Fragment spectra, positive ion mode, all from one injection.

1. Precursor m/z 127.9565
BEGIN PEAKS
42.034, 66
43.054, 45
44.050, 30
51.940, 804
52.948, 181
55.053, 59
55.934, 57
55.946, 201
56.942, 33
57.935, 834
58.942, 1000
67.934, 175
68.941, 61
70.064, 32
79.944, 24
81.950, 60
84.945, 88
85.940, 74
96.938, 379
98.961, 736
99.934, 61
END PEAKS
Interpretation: Reads as inorganic or metal-containing ion. Estimated probability 0.80.

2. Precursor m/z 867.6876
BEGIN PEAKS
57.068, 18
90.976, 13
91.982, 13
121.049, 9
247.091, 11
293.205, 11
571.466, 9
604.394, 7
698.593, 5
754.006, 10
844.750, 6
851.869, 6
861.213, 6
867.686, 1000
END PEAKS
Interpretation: Composition C53H96KO6+; not identified further. Another ion of the same compound would help confirm this.

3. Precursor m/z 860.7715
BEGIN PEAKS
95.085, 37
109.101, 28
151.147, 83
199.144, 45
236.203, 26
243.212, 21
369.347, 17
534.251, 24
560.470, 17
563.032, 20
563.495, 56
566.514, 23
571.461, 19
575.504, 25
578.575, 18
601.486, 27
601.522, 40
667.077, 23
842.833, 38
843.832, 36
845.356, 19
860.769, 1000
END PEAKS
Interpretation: Ion formula probably C54H102NO6+.

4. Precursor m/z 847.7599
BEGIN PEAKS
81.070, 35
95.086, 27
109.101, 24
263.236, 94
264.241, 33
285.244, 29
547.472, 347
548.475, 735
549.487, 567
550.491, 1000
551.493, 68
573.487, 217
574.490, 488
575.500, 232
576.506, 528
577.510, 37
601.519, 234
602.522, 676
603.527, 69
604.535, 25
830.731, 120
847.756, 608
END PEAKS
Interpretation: Composition C53H100NO6+; not identified further. The selected precursor is its M+1 isotope peak.

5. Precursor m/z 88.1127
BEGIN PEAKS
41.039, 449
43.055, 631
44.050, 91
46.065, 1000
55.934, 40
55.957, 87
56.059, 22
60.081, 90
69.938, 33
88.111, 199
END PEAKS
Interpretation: Likely formula C5H13N ([M+H]+, ion C5H14N+). Likely class: Organonitrogen compounds. Estimated probability 0.89.
Candidates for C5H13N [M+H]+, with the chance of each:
- N-ethylpropan-1-amine, CCCNCC (0.16)
- N,N-dimethylpropan-1-amine, CCCN(C)C (0.08)
- N-ethylpropan-2-amine, CCNC(C)C (0.04)
- methanidyl-methyl-propan-2-ylazanium, [CH2-][NH+](C)C(C)C (0.03)
- other (0.69)
Peaks:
- 41.039 C3H5+ loss of C2H9N
- 43.055 C3H7+ loss of C2H7N
- 44.050 C2H6N+ loss of C3H8
- 46.065 C2H8N+ loss of C3H6
- 60.081 C3H10N+ loss of C2H4
- 88.111 precursor

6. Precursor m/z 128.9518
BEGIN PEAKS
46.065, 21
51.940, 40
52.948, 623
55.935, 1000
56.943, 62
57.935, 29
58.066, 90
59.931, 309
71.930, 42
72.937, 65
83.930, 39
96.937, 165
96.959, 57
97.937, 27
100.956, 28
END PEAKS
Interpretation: Reads as inorganic or metal-containing ion. Estimated probability 0.80.

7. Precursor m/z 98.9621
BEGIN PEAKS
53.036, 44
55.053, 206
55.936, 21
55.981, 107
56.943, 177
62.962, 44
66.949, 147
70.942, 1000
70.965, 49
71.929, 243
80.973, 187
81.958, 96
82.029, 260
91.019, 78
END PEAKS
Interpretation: Reads as inorganic or metal-containing ion. Estimated probability 0.80.

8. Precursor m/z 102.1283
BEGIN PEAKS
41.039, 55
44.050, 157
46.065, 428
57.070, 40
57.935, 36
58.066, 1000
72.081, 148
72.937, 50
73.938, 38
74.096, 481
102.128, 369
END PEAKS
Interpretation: Likely Triethylamine, CCN(CC)CC (C6H15N, [M+H]+). Likely class: Organonitrogen compounds. Estimated probability 0.80.
Candidates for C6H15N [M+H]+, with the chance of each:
- Triethylamine, CCN(CC)CC (0.80)
- other (0.20)
Peaks:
- 41.039 C3H5+ loss of C3H11N
- 44.050 C2H6N+ loss of C4H10
- 46.065 C2H8N+ loss of C4H8
- 57.070 C4H9+ loss of C2H7N
- 58.066 C3H8N+ loss of C3H8
- 72.081 C4H10N+ loss of C2H6
- 74.096 C4H12N+ loss of C2H4
- 102.128 precursor

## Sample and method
Sample origin: Homo sapiens
Acquired on: 6545 Q-TOF LC/MS
Dose: 30 uL injection
Project: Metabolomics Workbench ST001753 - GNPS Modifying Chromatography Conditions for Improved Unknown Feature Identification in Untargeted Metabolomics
Tags: GNPS
MassIVE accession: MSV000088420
